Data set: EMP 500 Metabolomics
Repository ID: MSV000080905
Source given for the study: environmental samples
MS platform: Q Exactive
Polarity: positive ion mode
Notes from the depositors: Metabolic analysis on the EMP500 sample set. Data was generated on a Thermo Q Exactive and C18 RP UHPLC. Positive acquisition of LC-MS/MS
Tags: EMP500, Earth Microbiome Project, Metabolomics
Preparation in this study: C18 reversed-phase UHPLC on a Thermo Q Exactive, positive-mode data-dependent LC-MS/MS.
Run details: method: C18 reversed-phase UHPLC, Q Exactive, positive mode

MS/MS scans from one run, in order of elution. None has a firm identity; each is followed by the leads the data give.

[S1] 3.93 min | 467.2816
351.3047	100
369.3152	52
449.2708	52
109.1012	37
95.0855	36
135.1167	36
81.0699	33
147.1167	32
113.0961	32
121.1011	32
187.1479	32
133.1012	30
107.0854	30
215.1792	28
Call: Losses from the precursor: H2O to 449.2708. By mass alone: 147.1167 C11H15+, 135.1167 C10H15+, 133.1012 C10H13+, 121.1011 C9H13+, 113.0961 C7H13O+, 109.1012 C8H13+, 107.0854 C8H11+, 95.0855 C7H11+, 81.0699 C6H9+. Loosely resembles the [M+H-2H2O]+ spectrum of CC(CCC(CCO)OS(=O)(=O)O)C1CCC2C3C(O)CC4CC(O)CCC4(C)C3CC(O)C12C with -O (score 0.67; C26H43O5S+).

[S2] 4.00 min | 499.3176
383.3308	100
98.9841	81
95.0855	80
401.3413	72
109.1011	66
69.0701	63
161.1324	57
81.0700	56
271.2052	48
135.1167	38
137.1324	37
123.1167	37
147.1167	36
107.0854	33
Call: Losses from the precursor: H3PO4 to 401.3413. By mass alone: 161.1324 C12H17+, 147.1167 C11H15+, 137.1324 C10H17+, 135.1167 C10H15+, 123.1167 C9H15+, 109.1011 C8H13+, 107.0854 C8H11+, 95.0855 C7H11+, 81.0700 C6H9+, 69.0701 C5H9+.

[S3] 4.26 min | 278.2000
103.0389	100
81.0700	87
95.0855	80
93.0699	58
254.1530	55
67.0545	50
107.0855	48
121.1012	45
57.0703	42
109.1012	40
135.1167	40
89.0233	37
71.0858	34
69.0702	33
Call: By mass alone: 71.0858 C5H11+, 69.0702 C5H9+, 67.0545 C5H7+, 57.0703 C4H9+.

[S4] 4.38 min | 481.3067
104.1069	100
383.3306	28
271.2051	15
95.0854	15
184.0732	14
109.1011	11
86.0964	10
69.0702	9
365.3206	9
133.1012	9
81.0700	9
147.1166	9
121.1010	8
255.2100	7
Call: Losses from the precursor: H3PO4 to 383.3306. By mass alone: 147.1166 C11H15+, 133.1012 C10H13+, 121.1010 C9H13+, 109.1011 C8H13+, 104.1069 C5H14NO+, 95.0854 C7H11+, 86.0964 C5H12N+, 81.0700 C6H9+, 69.0702 C5H9+. Tentative formulas, best first: C29H41N2O4+ 0.11.

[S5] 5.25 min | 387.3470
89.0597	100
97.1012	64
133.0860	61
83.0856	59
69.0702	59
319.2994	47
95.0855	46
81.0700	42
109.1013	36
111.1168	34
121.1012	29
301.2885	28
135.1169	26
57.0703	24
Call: By mass alone: 135.1169 C10H15+, 133.0860 C6H13O3+, 121.1012 C9H13+, 111.1168 C8H15+, 109.1013 C8H13+, 97.1012 C7H13+, 95.0855 C7H11+, 89.0597 C4H9O2+, 83.0856 C6H11+, 81.0700 C6H9+, 69.0702 C5H9+, 57.0703 C4H9+.
